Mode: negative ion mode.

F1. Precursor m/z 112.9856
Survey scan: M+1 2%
44.9978 = 22, 68.9954 = 100 = CF3- loss of CO2
ID: Likely Trifluoroacetic acid, O=C(O)C(F)(F)F (C2HF3O2, [M-H]-). (p = 0.81). Elutes at 2.3 min. Energy setting: 20.
Structure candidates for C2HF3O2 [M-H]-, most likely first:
Trifluoroacetic acid, O=C(O)C(F)(F)F 81%
other 19%

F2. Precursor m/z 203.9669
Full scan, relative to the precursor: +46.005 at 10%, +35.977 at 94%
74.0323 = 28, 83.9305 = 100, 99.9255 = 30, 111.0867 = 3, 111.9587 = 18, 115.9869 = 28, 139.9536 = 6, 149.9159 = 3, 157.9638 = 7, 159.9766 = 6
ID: Reads as inorganic or metal-containing ion. (p = 0.80). Elutes at 2.3 min. Energy setting: 35.

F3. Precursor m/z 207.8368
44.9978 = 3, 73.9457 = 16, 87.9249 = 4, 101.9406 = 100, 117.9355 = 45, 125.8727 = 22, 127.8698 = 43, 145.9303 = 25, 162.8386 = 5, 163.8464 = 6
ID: Reads as inorganic or metal-containing ion. (p = 0.80) The spectrum may be mixed. Elutes at 2.3 min. Energy setting: 20.

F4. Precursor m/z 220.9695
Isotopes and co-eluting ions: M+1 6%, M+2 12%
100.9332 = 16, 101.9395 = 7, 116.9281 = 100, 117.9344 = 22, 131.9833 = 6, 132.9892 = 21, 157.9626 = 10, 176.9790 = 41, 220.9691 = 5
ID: Reads as inorganic or metal-containing ion. (p = 0.80). Elutes at 2.2 min. Energy setting: 20.

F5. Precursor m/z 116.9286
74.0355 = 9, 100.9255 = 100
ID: Reads as inorganic or metal-containing ion. (p = 0.80). Elutes at 2.3 min. Energy setting: 35.

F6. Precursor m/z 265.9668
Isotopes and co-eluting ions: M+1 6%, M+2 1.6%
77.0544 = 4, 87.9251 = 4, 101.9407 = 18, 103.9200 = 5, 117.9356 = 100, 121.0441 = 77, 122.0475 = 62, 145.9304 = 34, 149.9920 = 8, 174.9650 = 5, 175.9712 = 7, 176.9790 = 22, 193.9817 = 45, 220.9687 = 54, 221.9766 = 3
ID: Reads as inorganic or metal-containing ion. (p = 0.80). Elutes at 2.2 min. Energy setting: 20.

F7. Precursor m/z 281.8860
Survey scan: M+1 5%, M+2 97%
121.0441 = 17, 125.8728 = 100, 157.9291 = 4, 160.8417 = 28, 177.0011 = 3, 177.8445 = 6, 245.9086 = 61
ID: Reads as inorganic or metal-containing ion. (p = 0.80). Elutes at 2.2 min. Energy setting: 20.

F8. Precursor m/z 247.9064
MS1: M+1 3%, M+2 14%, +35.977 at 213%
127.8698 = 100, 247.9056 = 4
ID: Reads as inorganic or metal-containing ion. (p = 0.65). Elutes at 2.2 min. Energy setting: 20.

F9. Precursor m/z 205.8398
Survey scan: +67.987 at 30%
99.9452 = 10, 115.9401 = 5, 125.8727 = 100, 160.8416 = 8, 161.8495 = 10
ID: Reads as inorganic or metal-containing ion. (p = 0.80). Elutes at 2.1 min. Energy setting: 20.

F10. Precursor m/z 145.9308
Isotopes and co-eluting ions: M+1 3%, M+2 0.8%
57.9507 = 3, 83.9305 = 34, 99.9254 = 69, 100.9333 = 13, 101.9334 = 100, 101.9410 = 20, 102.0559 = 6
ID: Reads as inorganic or metal-containing ion. (p = 0.80). Elutes at 2.3 min. Energy setting: 20.

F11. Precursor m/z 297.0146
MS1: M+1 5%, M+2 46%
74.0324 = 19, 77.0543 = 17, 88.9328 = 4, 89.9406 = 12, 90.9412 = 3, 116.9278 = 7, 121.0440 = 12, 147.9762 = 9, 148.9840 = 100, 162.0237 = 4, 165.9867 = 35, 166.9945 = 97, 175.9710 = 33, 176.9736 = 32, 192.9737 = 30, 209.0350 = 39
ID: Reads as inorganic or metal-containing ion. (p = 0.80). Elutes at 2.2 min. Energy setting: 35.

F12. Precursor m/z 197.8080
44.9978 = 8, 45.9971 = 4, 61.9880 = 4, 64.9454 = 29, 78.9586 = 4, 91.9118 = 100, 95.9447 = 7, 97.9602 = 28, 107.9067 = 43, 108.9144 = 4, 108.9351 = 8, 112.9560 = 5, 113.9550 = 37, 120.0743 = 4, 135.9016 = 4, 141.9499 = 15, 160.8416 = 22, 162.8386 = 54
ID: Reads as inorganic or metal-containing ion. (p = 0.80). Elutes at 2.4 min. Energy setting: 35.

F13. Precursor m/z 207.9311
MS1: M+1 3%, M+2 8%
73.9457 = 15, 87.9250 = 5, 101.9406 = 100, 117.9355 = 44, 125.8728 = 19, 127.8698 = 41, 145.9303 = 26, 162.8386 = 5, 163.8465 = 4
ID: Reads as inorganic or metal-containing ion. (p = 0.80). Elutes at 2.3 min. Energy setting: 20.

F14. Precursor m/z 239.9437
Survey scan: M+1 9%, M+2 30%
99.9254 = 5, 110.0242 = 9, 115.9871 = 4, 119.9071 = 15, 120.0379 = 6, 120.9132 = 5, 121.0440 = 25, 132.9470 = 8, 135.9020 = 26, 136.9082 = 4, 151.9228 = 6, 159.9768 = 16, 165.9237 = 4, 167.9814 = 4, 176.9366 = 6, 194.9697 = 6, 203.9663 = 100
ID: Reads as inorganic or metal-containing ion. (p = 0.80). Elutes at 2.2 min. Energy setting: 20.

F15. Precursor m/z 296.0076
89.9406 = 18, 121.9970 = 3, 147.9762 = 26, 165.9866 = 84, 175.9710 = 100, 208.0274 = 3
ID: Reads as inorganic or metal-containing ion. (p = 0.80). Elutes at 2.2 min. Energy setting: 35.

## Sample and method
Species: Homo sapiens
MS platform: Thermo Orbitrap Fusion Lumos Tribrid
Preparation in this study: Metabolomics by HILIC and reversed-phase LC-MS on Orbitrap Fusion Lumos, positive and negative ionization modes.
Material: CAR-T cells
Health: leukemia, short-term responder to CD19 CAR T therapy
Method: reversed-phase negative mode
Treatment: untreated control
Data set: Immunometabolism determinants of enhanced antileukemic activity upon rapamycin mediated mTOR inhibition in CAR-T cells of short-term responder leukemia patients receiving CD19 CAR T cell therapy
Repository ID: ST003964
